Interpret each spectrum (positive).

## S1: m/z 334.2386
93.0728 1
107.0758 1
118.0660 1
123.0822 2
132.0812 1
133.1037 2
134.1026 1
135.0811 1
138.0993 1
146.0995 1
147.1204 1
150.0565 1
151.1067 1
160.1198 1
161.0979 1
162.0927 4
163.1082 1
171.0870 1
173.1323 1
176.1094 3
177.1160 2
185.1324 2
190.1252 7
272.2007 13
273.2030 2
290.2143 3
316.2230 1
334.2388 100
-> Ion formula probably C20H32NO3+. Observed at 257 s.
Fragment ions: 334.2388: C20H32NO3+ (precursor); 290.2143: C18H28NO2+; 272.2007: C18H26NO+; 190.1252: C12H16NO+; 185.1324: C14H17+; 176.1094: C11H14NO+; 173.1323: C13H17+; 162.0927: C10H12NO+; 161.0979: C11H13O+; 150.0565: C8H8NO2+; 135.0811: C9H11O+; 133.1037: C10H13+; 132.0812: C9H10N+; 123.0822: C8H11O+; 118.0660: C8H8N+

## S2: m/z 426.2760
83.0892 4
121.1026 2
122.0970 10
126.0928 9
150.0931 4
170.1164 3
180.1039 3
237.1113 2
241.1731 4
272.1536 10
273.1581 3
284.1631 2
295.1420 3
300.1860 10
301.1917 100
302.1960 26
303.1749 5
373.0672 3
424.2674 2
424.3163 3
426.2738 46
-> Ion formula probably C25H36N3O3+. Observed at 266 s.
Fragment ions: 426.2738: C25H36N3O3+ (precursor); 301.1917: C18H25N2O2+; 241.1731: C16H21N2+; 126.0928: C7H12NO+; 122.0970: C8H12N+

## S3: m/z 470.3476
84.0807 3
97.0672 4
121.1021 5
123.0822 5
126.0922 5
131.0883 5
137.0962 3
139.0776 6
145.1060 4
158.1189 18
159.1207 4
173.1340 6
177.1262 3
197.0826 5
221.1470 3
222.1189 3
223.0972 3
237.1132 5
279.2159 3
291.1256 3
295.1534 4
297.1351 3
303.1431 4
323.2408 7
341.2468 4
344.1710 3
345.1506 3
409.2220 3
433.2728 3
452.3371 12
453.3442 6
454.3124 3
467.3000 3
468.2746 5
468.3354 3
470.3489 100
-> Ion formula probably C26H48NO6+. This scan alone may not settle the call. Observed at 268 s.
Fragment ions: 470.3489: C26H48NO6+ (precursor); 452.3371: C26H46NO5+; 341.2468: C23H33O2+; 323.2408: C23H31O+; 279.2159: C14H31O5+; 223.0972: C12H15O4+; 197.0826: C10H13O4+; 173.1340: C13H17+; 158.1189: C8H16NO2+; 139.0776: C8H11O2+; 137.0962: C9H13O+; 131.0883: C10H11+; 126.0922: C7H12NO+; 123.0822: C8H11O+; 121.1021: C9H13+; 97.0672: C6H9O+; 84.0807: C5H10N+

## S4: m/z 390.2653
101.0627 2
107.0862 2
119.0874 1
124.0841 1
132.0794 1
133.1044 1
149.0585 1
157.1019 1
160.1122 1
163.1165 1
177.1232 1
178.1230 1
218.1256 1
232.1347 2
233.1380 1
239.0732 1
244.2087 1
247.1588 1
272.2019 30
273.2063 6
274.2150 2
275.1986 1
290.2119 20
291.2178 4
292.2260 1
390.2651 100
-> Ion C23H36NO4+, likely [M+H]+ of C23H35NO4; structure open. Observed at 268 s.
Fragment ions: 390.2651: C23H36NO4+ (precursor); 290.2119: C18H28NO2+; 272.2019: C18H26NO+; 244.2087: C17H26N+; 232.1347: C14H18NO2+; 119.0874: C9H11+; 107.0862: C8H11+

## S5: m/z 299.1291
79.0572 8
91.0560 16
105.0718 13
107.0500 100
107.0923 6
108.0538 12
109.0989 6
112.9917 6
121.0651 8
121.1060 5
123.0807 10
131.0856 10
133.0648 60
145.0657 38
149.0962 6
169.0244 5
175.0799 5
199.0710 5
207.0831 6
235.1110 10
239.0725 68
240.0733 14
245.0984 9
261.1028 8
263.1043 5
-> Likely Enterolactone, O=C1OCC(Cc2cccc(O)c2)C1Cc1cccc(O)c1 (C18H18O4, [M+H]+). Likely class: Furanoid lignans. Observed at 269 s.
Fragment ions: 245.0984: C18H13O+; 239.0725: C15H11O3+; 235.1110: C17H15O+; 207.0831: C15H11O+; 149.0962: C10H13O+; 145.0657: C10H9O+; 133.0648: C9H9O+; 131.0856: C10H11+; 123.0807: C8H11O+; 121.0651: C8H9O+; 107.0500: C7H7O+ (*Cc1cccc(O)c1); 105.0718: C8H9+; 91.0560: C7H7+ benzyl/tropylium
Candidates for C18H18O4 [M+H]+, with the chance of each: Enterolactone, O=C1OCC(Cc2cccc(O)c2)C1Cc1cccc(O)c1 (0.85); something else (0.15)

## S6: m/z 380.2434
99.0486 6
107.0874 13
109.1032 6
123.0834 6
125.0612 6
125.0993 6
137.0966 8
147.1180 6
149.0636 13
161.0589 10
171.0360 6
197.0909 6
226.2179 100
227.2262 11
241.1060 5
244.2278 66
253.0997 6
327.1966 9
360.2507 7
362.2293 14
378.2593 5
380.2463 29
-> Ion formula probably C21H34NO5+. Observed at 269 s.
Fragment ions: 380.2463: C21H34NO5+ (precursor); 327.1966: C21H27O3+; 244.2278: C14H30NO2+; 241.1060: C12H17O5+; 226.2179: C14H28NO+; 147.1180: C11H15+; 137.0966: C9H13O+; 125.0612: C7H9O2+; 109.1032: C8H13+; 107.0874: C8H11+

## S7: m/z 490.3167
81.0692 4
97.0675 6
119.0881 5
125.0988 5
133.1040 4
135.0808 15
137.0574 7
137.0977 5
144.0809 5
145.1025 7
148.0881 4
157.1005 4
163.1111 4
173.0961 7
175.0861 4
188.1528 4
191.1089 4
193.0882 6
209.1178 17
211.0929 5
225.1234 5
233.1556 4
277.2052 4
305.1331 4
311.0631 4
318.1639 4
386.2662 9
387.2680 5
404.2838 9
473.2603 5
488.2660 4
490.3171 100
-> Ion formula probably C28H44NO6+. This scan alone may not settle the call. Observed at 285 s.
Fragment ions: 490.3171: C28H44NO6+ (precursor); 404.2838: C24H38NO4+; 233.1556: C15H21O2+; 209.1178: C12H17O3+; 193.0882: C11H13O3+; 191.1089: C12H15O2+; 173.0961: C12H13O+; 163.1111: C11H15O+; 157.1005: C12H13+; 145.1025: C11H13+; 144.0809: C10H10N+; 137.0977: C9H13O+; 135.0808: C9H11O+; 133.1040: C10H13+; 125.0988: C8H13O+; 119.0881: C9H11+; 81.0692: C6H9+

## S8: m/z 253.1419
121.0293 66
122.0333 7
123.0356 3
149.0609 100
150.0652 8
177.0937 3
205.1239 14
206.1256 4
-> Ion formula C12H22NaO4+; adduct and structure open. Another ion of the same compound would help confirm this. Observed at 288 s.

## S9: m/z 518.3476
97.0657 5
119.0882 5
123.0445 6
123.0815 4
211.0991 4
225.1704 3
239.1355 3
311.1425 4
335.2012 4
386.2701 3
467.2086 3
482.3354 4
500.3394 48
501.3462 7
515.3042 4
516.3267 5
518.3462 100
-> Ion formula probably C30H48NO6+. This scan alone may not settle the call. Observed at 309 s.
Fragment ions: 518.3462: C30H48NO6+ (precursor); 500.3394: C30H46NO5+; 482.3354: C30H44NO4+; 386.2701: C24H36NO3+; 211.0991: C11H15O4+; 123.0815: C8H11O+; 119.0882: C9H11+; 97.0657: C6H9O+

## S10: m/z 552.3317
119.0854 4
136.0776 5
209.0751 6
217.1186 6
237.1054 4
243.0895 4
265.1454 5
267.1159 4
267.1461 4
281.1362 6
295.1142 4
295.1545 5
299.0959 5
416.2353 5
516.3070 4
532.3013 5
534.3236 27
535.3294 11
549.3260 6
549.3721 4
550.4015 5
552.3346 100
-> Ion formula probably C33H46NO6+. This scan alone may not settle the call. Observed at 310 s.
Fragment ions: 552.3346: C33H46NO6+ (precursor); 534.3236: C33H44NO5+; 295.1545: C16H23O5+; 295.1142: C22H15O+; 281.1362: C22H17+; 267.1159: C21H15+; 265.1454: C15H21O4+; 243.0895: C11H15O6+; 136.0776: C8H10NO+; 119.0854: C9H11+

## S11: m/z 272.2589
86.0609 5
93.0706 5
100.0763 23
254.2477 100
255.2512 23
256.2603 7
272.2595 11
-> Ion C16H34NO2+, likely [M+H]+ of C16H33NO2; structure open. Observed at 322 s.
Fragment ions: 272.2595: C16H34NO2+ (precursor); 254.2477: C16H32NO+; 100.0763: C5H10NO+; 93.0706: C7H9+; 86.0609: C4H8NO+
Candidates for C16H33NO2 [M+H]+, with the chance of each: CCCCCCCCCCCCN1CCOC(O)C1 (in silico) (0.11); something else (0.89)

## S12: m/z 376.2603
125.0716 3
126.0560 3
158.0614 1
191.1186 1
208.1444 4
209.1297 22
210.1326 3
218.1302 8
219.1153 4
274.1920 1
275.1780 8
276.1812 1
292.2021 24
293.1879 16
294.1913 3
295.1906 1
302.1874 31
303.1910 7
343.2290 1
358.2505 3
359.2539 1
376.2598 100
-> Likely CC(C)(C)C(=O)Nc1cc(NC(=O)C(C)(C)C)cc(NC(=O)C(C)(C)C)c1 (C21H33N3O3, [M+H]+). Likely class: Benzene and substituted derivatives. Observed at 331 s.
Fragment ions: 376.2598: C21H34N3O3+ (precursor); 358.2505: C21H32N3O2+; 302.1874: C17H24N3O2+; 293.1879: C16H25N2O3+; 292.2021: C16H26N3O2+ (*Nc1cc(NC(=O)C(C)(C)C)cc(NC(=O)C(C)(C)C)c1); 275.1780: C16H23N2O2+ (*c1cc(NC(=O)C(C)(C)C)cc(NC(=O)C(C)(C)C)c1); 219.1153: C12H15N2O2+; 218.1302: C12H16N3O+; 209.1297: C11H17N2O2+; 208.1444: C11H18N3O+; 126.0560: C6H8NO2+; 125.0716: C6H9N2O+
Candidates for C21H33N3O3 [M+H]+, with the chance of each: CC(C)(C)C(=O)Nc1cc(NC(=O)C(C)(C)C)cc(NC(=O)C(C)(C)C)c1 (0.71); something else (0.29)

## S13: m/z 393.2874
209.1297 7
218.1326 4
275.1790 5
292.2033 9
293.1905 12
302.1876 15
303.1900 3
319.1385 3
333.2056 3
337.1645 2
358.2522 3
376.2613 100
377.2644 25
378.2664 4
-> [M+NH4]+ of C21H33N3O3; best candidate, uncertain: CC(C)(C)C(=O)Nc1cc(NC(=O)C(C)(C)C)cc(NC(=O)C(C)(C)C)c1. Observed at 332 s.
Fragment ions: 376.2613: C21H34N3O3+; 292.2033: C16H26N3O2+; 275.1790: C16H23N2O2+; 209.1297: C11H17N2O2+
Candidates for C21H33N3O3 [M+NH4]+, with the chance of each: CC(C)(C)C(=O)Nc1cc(NC(=O)C(C)(C)C)cc(NC(=O)C(C)(C)C)c1 (0.67); N-[3,5-bis(2-methylbutanoylamino)phenyl]-2-methylbutanamide, CCC(C)C(=O)Nc1cc(NC(=O)C(C)CC)cc(NC(=O)C(C)CC)c1 (0.05); something else (0.28)

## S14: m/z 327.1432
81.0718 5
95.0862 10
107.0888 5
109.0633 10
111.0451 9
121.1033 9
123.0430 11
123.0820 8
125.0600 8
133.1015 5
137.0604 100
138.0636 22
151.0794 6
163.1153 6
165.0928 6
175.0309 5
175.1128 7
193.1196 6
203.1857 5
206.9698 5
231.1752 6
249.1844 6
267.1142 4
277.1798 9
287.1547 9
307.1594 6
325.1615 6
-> Ion formula probably C14H24NaO7+. This spectrum alone may not be enough to confirm it. Observed at 358 s.
Fragment ions: 193.1196: C10H18NaO2+; 175.1128: C12H15O+; 165.0928: C10H13O2+; 123.0820: C8H11O+; 121.1033: C9H13+; 111.0451: C6H7O2+; 109.0633: C5H10NaO+; 95.0862: C7H11+; 81.0718: C6H9+

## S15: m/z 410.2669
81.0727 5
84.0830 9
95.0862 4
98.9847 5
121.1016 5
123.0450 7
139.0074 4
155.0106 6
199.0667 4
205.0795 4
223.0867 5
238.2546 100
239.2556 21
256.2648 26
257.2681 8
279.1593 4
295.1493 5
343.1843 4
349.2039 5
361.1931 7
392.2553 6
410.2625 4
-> Likely the lipid LPE O-14:1 (C19H40NO6P, [M+H]+). Observed at 359 s.
Fragment ions: 392.2553: C19H39NO5P+; 256.2648: C16H34NO+; 238.2546: C16H32N+; 155.0106: C3H8O5P+; 121.1016: C9H13+; 98.9847: H4O4P+; 95.0862: C7H11+; 84.0830: C5H10N+

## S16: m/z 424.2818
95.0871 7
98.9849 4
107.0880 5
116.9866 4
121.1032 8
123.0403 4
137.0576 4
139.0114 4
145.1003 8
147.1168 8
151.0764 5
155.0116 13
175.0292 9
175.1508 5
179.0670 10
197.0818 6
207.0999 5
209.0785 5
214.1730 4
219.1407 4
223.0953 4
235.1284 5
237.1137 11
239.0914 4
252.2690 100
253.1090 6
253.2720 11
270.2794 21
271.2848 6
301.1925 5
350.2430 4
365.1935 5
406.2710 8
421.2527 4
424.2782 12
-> A weak lead: LPE O-15:1, C20H42NO6P, [M+H]+. Observed at 373 s.
Fragment ions: 406.2710: C20H41NO5P+; 270.2794: C17H36NO+; 252.2690: C17H34N+; 219.1407: C14H19O2+; 175.1508: C13H19+; 155.0116: C3H8O5P+; 151.0764: C9H11O2+; 147.1168: C11H15+; 121.1032: C9H13+; 107.0880: C8H11+; 95.0871: C7H11+

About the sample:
Sample origin: Ceratotherium simum simum
Acquired on: maXis
Study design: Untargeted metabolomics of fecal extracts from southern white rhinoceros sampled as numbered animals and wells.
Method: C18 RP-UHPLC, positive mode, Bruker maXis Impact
Extract: methanol
Material: feces
Study: SD Zoo - TheWilds - Maxis
Accession: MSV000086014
